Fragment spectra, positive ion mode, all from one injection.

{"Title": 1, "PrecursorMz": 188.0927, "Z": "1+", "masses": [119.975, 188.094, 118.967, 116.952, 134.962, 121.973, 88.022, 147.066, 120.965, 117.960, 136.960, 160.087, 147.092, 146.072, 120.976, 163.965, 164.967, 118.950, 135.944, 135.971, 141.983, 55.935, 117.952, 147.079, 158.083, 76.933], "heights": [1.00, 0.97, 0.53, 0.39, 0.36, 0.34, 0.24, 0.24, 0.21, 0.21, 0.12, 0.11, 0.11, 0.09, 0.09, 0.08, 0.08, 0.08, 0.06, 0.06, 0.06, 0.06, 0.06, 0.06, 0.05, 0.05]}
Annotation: Tentative composition C9H10N5+. This spectrum alone may not be enough to confirm it. tR 414 s.

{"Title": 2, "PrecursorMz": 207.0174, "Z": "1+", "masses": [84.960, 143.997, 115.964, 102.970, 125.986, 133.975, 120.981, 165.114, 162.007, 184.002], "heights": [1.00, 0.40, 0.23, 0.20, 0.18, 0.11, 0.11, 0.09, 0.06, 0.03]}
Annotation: Likely inorganic or metal-containing ion. tR 414 s.

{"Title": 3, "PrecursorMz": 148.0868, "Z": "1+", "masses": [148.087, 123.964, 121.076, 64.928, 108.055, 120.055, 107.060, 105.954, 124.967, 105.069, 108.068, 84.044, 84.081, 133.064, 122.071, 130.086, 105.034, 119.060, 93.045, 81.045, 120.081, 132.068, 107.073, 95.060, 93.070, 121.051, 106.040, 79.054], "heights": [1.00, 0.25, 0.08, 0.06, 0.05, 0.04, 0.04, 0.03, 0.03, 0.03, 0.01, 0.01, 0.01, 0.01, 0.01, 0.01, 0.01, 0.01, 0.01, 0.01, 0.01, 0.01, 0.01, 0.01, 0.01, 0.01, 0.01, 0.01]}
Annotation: Tentative composition C8H10N3+. tR 415 s.

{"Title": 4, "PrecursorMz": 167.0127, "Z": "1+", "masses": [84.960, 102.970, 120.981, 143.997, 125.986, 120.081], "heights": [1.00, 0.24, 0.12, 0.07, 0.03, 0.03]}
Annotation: Likely inorganic or metal-containing ion. tR 415 s.

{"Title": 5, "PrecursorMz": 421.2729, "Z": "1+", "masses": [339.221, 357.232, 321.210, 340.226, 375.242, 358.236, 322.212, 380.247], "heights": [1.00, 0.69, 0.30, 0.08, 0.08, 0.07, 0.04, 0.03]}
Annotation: Tentative composition C21H42O6P+. This scan alone may not settle the call. Much of the strong signal is not assigned to this ion. tR 416 s.

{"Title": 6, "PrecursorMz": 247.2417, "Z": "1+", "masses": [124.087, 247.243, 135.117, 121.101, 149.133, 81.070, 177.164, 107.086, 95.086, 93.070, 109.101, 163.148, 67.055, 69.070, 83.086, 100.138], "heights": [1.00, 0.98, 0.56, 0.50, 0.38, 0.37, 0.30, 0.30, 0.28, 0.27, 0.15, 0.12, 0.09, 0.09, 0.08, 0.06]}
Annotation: Ion formula C18H31+; adduct and structure open. tR 417 s.
Peak assignments: 67.055 C5H7+ | 69.070 C5H9+ | 81.070 C6H9+ | 83.086 C6H11+ | 93.070 C7H9+ | 95.086 C7H11+ | 107.086 C8H11+ | 109.101 C8H13+ | 121.101 C9H13+ | 135.117 C10H15+ | 149.133 C11H17+ | 163.148 C12H19+ | 177.164 C13H21+ | 247.243 C18H31+ precursor

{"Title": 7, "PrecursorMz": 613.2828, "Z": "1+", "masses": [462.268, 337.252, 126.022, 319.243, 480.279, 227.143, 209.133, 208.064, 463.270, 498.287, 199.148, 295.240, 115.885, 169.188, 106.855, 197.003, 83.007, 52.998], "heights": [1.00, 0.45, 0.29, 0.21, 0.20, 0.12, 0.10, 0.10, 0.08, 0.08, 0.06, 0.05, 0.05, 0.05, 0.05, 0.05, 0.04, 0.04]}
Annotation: Ion formula C26H49N2O10S2+; adduct and structure open. Class: Steroids and steroid derivatives. tR 418 s.
Peak assignments: 126.022 C2H8NO3S+ | 197.003 C3H5N2O8+ | 199.148 C15H19+ | 208.064 C7H14NO4S+ | 227.143 C16H19O+ | 480.279 C22H42NO10+

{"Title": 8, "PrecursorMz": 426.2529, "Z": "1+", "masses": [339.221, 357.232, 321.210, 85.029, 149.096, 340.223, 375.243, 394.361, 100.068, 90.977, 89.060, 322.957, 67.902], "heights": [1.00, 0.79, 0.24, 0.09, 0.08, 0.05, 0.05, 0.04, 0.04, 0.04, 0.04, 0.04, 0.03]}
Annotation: Ranked ion formulas (unconfirmed): C19H42NO5P2+ (score 0.13, explains 78%). Small ions: 149.096 C10H13O+, 85.029 C4H5O2+. tR 419 s.

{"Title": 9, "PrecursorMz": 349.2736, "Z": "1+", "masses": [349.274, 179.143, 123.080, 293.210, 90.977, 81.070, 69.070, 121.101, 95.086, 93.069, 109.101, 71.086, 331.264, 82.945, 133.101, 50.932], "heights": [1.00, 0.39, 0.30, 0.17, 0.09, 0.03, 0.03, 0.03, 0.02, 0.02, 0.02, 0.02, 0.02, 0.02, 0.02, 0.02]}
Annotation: Tentatively 12,15-Epoxy-13,14-dimethyleicosa-10,12,14-trienoic acid, CCCCCc1oc(C=CCCCCCCCCC(=O)O)c(C)c1C or a related isomer (C22H36O3, [M+H]+). tR 419 s.
Peak assignments: 69.070 C5H9+ | 71.086 C5H11+ | 81.070 C6H9+ | 93.069 C7H9+ | 95.086 C7H11+ | 109.101 C8H13+ | 121.101 C9H13+ | 123.080 C8H11O+ | 133.101 C10H13+ | 179.143 C12H19O+ | 331.264 C22H35O2+ | 349.274 C22H37O3+ precursor
Candidates for C22H36O3 [M+H]+, with the chance of each: 12,15-Epoxy-13,14-dimethyleicosa-10,12,14-trienoic acid, CCCCCc1oc(C=CCCCCCCCCC(=O)O)c(C)c1C 23% | none of these 77%

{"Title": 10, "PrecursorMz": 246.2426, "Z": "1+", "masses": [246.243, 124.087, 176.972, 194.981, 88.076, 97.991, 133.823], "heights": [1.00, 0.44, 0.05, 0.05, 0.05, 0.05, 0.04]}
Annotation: Tentative composition C14H32NO2+. tR 420 s.

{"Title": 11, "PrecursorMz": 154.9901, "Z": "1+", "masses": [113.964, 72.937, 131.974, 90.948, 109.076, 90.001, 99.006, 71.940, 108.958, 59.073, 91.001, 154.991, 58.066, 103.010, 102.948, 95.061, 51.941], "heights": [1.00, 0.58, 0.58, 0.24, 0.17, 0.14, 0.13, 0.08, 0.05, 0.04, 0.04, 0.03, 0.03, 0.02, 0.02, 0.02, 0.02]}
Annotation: Likely inorganic or metal-containing ion. tR 421 s.

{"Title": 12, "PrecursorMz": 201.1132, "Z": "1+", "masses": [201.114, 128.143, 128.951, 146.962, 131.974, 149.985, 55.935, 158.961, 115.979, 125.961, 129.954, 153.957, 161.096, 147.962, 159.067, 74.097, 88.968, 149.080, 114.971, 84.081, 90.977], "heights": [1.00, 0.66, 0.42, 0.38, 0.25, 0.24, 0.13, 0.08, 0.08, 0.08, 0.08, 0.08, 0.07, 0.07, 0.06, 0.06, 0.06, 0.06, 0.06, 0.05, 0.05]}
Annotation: Tentative composition C11H13N4+. Another ion of the same compound would help confirm this. tR 421 s.

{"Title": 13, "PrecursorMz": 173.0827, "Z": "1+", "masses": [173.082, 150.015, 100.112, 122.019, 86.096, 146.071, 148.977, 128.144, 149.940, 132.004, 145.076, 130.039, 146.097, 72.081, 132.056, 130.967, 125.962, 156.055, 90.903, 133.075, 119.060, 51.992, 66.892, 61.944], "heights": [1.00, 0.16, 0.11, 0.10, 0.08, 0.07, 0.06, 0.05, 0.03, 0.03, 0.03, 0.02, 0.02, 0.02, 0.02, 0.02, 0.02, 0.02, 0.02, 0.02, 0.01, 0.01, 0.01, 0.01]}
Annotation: Neutral losses: HCN to 146.071. Small ions: 146.071 C8H8N3+, 145.076 C9H9N2+, 130.039 C7H4N3+, 119.060 C7H7N2+, 86.096 C5H12N+, 72.081 C4H10N+. tR 422 s.

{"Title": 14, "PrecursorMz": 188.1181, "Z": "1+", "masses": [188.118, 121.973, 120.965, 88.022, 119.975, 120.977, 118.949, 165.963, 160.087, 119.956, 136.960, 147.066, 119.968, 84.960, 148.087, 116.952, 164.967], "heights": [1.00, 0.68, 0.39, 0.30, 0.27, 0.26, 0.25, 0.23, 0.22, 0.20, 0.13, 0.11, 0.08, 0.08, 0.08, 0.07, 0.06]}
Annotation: Neutral losses: C2H4 to 160.087. Small ions: 160.087 C9H10N3+, 148.087 C8H10N3+. tR 422 s.

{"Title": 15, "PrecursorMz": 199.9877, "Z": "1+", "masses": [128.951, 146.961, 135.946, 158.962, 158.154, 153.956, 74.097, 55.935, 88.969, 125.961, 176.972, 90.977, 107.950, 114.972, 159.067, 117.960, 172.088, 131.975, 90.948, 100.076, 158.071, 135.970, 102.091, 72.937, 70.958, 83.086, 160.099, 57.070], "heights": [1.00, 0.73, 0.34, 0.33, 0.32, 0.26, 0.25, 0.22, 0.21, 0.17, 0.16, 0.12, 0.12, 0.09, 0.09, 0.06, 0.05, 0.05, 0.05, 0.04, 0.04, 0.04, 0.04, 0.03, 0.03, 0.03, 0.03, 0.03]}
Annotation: Likely inorganic or metal-containing ion. tR 423 s.
